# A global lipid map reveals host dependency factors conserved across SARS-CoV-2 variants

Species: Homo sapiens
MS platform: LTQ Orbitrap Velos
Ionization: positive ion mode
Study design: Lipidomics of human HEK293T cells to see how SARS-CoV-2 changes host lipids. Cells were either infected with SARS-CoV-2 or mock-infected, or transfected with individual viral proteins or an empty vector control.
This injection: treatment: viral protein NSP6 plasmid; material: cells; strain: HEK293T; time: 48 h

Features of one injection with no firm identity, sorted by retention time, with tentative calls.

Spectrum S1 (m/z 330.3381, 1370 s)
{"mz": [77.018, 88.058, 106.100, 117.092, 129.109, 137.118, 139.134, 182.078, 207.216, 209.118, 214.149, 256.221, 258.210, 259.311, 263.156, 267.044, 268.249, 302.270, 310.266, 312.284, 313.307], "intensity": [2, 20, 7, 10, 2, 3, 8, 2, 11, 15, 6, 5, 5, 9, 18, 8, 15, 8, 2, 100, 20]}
Best ion formula, uncertain: C20H44NO2+. A better scan would help confirm this. Some main peaks are unassigned, so the spectrum may be mixed.

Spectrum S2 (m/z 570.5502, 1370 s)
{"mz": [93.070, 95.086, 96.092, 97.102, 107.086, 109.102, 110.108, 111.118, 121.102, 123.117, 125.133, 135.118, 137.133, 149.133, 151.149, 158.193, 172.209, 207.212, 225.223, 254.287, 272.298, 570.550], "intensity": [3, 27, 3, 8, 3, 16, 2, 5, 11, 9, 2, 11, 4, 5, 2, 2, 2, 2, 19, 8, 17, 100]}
Best ion formula, uncertain: C35H72NO4+. A better scan would help confirm this. Confidence 0.58.
Peak formulas, by exact mass: 93.070 C7H9+; 95.086 C7H11+; 97.102 C7H13+; 107.086 C8H11+; 109.102 C8H13+; 111.118 C8H15+; 121.102 C9H13+; 123.117 C9H15+; 125.133 C9H17+; 135.118 C10H15+; 137.133 C10H17+; 149.133 C11H17+; 151.149 C11H19+; 207.212 C15H27+; 225.223 C15H29O+; 570.550 C35H72NO4+ precursor

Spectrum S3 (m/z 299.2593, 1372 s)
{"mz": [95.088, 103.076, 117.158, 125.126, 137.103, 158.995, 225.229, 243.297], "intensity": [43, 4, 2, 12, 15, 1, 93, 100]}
Best ion formula, uncertain: C18H35O3+. A better scan would help confirm this. Some main peaks are unassigned, so the spectrum may be mixed.
